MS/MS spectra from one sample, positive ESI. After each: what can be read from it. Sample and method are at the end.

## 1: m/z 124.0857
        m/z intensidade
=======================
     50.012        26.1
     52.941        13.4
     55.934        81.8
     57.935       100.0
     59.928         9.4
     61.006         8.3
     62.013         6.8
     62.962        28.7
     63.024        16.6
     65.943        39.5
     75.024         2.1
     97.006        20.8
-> Reads as inorganic or metal-containing ion. A better scan would help confirm this. It comes off at 1.5 min.

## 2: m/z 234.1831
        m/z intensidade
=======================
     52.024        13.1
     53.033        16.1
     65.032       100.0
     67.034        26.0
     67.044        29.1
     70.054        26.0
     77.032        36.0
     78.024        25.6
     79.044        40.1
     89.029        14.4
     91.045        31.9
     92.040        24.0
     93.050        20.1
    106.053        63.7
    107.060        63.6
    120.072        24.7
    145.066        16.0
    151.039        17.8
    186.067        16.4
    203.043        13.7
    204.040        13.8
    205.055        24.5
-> Best ion formula, uncertain: C15H24NO+. A better scan would help confirm this. Much of the strong signal is not assigned to this ion. It comes off at 1.5 min.

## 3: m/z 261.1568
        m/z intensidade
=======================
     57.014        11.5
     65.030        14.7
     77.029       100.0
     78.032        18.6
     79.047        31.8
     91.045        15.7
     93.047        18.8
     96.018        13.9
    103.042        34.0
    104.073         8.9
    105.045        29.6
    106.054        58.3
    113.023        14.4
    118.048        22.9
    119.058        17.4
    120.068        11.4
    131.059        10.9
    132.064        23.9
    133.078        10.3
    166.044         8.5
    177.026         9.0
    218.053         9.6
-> Best ion formula, uncertain: C15H21N2O2+. A better scan would help confirm this. Much of the strong signal is not assigned to this ion. It comes off at 1.5 min.

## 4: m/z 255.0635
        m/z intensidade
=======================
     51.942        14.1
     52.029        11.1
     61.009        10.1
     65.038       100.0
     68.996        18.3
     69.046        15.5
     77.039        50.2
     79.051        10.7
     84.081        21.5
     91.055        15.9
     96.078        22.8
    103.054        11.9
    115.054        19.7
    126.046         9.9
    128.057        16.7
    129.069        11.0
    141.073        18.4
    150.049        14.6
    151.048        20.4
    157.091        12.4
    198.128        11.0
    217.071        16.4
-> Low-mass fragments fit 115.054 C9H7+, 84.081 C5H10N+, 77.039 C6H5+, 69.046 C3H5N2+. Possible markers: 84.081 (lysine or pipecolate immonium). Tentative formulas, best first: C10H12ClN4O2+, score 0.27. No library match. It comes off at 1.5 min.

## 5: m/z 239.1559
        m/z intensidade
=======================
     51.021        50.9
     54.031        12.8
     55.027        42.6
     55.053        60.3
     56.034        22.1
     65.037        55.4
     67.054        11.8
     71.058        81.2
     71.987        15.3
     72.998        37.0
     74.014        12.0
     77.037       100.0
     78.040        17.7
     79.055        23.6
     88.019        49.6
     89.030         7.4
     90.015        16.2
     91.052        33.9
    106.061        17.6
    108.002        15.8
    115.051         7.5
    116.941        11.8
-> Best ion formula, uncertain: C16H19N2+. A better scan would help confirm this. It comes off at 1.5 min.
Peak formulas, by exact mass: 51.021 C4H3+; 55.027 C2H3N2+; 55.053 C4H7+; 65.037 C5H5+; 67.054 C5H7+; 77.037 C6H5+; 79.055 C6H7+

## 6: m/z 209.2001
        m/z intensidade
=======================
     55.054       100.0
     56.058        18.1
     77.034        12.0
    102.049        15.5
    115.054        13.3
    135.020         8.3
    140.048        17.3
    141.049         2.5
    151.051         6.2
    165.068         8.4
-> Ion formula C13H25N2+; adduct and structure open. A better scan would help confirm this. It comes off at 1.6 min.
Peak formulas, by exact mass: 55.054 C4H7+

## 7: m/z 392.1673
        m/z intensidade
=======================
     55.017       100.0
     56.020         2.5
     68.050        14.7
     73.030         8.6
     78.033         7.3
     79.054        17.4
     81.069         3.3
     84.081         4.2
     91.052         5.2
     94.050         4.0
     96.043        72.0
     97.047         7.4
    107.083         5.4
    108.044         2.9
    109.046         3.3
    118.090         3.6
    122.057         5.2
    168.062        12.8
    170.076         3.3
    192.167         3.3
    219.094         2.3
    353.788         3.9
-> Low-mass fragments fit 68.050 C4H6N+, 55.017 C3H3O+. No confident formula. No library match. It comes off at 1.6 min.

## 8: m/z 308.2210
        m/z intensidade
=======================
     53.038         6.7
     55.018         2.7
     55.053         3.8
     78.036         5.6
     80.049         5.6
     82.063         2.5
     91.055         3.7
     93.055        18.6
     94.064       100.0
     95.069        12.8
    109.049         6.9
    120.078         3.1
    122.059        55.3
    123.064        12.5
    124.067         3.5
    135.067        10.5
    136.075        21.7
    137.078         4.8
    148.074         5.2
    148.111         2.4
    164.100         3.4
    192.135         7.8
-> Likely formula C18H29NO3 ([M+H]+, ion C18H30NO3+). It comes off at 1.6 min.
Candidates for C18H29NO3 [M+H]+, with the chance of each: 1-hydroxy-12-(5-hydroxy-6-methylpyridin-2-yl)dodecan-6-one, Cc1nc(CCCCCCC(=O)CCCCCO)ccc1O (19%); not listed (81%)
Peak formulas, by exact mass: 53.038 C4H5+; 80.049 C5H6N+; 93.055 C3H9O3+; 94.064 C6H8N+; 122.059 C7H8NO+; 136.075 C8H10NO+; 148.074 C9H10NO+

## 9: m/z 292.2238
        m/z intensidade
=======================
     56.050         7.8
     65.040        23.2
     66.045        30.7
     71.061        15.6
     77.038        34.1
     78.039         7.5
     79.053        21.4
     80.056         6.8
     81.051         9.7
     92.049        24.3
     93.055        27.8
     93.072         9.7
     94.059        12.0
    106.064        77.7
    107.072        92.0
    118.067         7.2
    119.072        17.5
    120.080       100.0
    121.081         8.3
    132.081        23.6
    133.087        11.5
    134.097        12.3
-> Low-mass fragments fit 92.049 C6H6N+, 71.061 C3H7N2+, 56.050 C3H6N+. Tentative formulas, best first: C18H30NO2+, score 0.26. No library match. It comes off at 1.6 min.

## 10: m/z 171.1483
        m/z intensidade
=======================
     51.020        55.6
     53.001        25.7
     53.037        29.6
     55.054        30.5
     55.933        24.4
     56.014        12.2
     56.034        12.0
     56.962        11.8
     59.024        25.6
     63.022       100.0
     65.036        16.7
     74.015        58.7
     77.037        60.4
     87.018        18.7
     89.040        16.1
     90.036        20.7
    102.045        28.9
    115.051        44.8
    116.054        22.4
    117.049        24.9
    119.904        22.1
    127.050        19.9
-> Ion formula C9H19N2O+; adduct and structure open. A better scan would help confirm this. It comes off at 1.7 min.

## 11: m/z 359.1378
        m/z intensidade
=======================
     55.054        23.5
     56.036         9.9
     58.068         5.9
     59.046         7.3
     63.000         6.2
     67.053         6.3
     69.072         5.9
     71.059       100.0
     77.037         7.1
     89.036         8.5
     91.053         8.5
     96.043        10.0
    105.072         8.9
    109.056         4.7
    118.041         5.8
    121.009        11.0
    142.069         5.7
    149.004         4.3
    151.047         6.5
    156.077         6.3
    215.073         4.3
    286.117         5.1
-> Low-mass fragments fit 71.059 C3H7N2+, 55.054 C4H7+. No confident formula. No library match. It comes off at 1.7 min.

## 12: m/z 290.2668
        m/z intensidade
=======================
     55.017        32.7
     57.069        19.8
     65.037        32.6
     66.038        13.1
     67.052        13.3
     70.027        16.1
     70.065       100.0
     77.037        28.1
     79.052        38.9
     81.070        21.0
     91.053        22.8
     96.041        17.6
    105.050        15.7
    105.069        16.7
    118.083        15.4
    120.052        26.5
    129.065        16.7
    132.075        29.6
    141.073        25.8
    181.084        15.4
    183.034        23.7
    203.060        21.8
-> Best ion formula, uncertain: C16H36NO3+. A better scan would help confirm this. It comes off at 1.7 min.
Peak formulas, by exact mass: 55.017 C3H3O+; 57.069 C4H9+; 65.037 C5H5+; 67.052 C5H7+; 70.027 C3H4NO+; 70.065 C4H8N+; 77.037 C6H5+; 81.070 C6H9+; 91.053 C7H7+; 105.069 C8H9+

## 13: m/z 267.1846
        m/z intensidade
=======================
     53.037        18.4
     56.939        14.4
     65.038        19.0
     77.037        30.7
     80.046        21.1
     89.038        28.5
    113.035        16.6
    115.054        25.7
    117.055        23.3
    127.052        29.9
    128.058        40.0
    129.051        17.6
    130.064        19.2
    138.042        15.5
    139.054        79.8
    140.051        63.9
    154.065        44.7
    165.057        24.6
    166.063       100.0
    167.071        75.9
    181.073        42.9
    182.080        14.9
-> Likely calcium adduct ion: CaC14H29NO+. It comes off at 1.7 min.

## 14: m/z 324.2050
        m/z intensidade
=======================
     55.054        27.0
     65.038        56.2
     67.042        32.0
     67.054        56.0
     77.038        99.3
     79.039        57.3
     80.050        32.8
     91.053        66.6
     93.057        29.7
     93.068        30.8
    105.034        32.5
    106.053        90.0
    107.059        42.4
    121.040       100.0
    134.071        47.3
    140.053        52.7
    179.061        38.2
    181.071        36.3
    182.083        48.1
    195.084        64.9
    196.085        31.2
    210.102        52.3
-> Likely formula C20H25N3O ([M+H]+, ion C20H26N3O+). A better scan would help confirm this. It comes off at 1.8 min.
Peak formulas, by exact mass: 55.054 C4H7+; 65.038 C5H5+; 67.054 C5H7+; 77.038 C6H5+; 80.050 C5H6N+; 91.053 C7H7+; 93.068 C7H9+; 105.034 C7H5O+; 121.040 C6H5N2O+; 134.071 C7H8N3+; 179.061 C12H7N2+; 210.102 C13H12N3+

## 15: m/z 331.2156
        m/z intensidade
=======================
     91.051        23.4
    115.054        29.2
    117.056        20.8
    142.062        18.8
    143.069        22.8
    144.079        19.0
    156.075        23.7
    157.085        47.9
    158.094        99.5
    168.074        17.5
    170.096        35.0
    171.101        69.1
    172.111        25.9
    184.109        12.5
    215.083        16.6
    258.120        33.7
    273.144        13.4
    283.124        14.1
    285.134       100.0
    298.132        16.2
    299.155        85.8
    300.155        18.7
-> Best ion formula, uncertain: C23H27N2+. A better scan would help confirm this. Much of the strong signal is not assigned to this ion. It comes off at 1.8 min.

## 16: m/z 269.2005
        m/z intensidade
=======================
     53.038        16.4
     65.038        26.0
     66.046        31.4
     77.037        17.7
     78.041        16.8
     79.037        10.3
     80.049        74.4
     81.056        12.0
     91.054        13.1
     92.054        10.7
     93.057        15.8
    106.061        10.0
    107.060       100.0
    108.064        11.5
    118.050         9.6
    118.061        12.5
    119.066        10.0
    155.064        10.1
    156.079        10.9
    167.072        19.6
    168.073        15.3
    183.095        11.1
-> [M+H]+ of C18H24N2, probably 6PPD, CC(C)CC(C)Nc1ccc(Nc2ccccc2)cc1. Likely class: Organonitrogen compounds. It comes off at 1.9 min.
Candidates for C18H24N2 [M+H]+, with the chance of each: 6PPD, CC(C)CC(C)Nc1ccc(Nc2ccccc2)cc1 (86%); 4-N-hexan-2-yl-1-N-phenylbenzene-1,4-diamine, CCCCC(C)Nc1ccc(Nc2ccccc2)cc1 (4%); not listed (10%)
Peak formulas, by exact mass: 53.038 C4H5+; 65.038 C5H5+; 77.037 C6H5+ phenyl; 80.049 C5H6N+; 91.054 C7H7+; 107.060 C6H7N2+; 156.079 C11H10N+

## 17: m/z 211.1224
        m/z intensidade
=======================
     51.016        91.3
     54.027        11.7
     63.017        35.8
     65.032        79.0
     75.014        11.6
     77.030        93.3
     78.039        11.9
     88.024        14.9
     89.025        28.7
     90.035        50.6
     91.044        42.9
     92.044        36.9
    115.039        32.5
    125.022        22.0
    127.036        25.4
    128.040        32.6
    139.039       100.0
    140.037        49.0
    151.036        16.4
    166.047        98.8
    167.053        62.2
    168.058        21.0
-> Ion formula C14H15N2+; adduct and structure open. A better scan would help confirm this. Much of the strong signal is not assigned to this ion. It comes off at 1.9 min.

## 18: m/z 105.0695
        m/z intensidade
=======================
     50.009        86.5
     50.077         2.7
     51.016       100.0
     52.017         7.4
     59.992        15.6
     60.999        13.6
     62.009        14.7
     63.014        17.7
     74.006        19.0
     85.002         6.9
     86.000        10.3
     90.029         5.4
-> Ion formula C8H9+; adduct and structure open. Much of the strong signal is not assigned to this ion. It comes off at 2.0 min.

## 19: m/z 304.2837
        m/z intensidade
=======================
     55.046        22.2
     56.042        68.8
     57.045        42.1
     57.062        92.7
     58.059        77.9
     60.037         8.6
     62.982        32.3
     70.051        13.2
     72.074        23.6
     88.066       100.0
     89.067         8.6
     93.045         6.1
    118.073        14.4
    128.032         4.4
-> Best ion formula, uncertain: C17H38NO3+. This ion alone may not settle the call. Much of the strong signal is not assigned to this ion. It comes off at 2.1 min.

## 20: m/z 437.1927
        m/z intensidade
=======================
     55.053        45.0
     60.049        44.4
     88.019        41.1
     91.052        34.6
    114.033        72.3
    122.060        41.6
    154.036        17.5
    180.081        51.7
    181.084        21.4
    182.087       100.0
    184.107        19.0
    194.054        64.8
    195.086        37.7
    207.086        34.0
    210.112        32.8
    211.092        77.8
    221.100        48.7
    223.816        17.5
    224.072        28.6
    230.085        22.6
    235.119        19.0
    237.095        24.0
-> Best ion formula, uncertain: C24H30NaO6+. A better scan would help confirm this. Much of the strong signal is not assigned to this ion. It comes off at 2.2 min.

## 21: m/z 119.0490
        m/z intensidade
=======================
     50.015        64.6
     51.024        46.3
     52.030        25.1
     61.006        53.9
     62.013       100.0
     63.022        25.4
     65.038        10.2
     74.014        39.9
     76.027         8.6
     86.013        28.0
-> Likely formula C8H6O ([M+H]+, ion C8H7O+). It comes off at 2.3 min.
Peak formulas, by exact mass: 51.024 C4H3+ (loss of C4H4O); 63.022 C5H3+ (loss of C3H4O); 65.038 C5H5+ (loss of C3H2O)

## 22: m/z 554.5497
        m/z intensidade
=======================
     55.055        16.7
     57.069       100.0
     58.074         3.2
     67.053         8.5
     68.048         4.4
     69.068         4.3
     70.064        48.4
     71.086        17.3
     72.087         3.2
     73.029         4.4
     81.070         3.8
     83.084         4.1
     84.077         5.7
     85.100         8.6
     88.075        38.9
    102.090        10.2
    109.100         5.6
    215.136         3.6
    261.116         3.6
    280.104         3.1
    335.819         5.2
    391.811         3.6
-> Best ion formula, uncertain: C35H72NO3+. It comes off at 2.3 min.
Peak formulas, by exact mass: 55.055 C4H7+; 57.069 C4H9+; 67.053 C5H7+; 69.068 C5H9+; 71.086 C5H11+; 73.029 C3H5O2+; 83.084 C6H11+; 85.100 C6H13+; 109.100 C8H13+

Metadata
Organism or sample type: Antarctic bacteria
Acquired on: Agilent QTOF
Medium: ISP4
Treatment: lipopolysaccharide (LPS)
Study: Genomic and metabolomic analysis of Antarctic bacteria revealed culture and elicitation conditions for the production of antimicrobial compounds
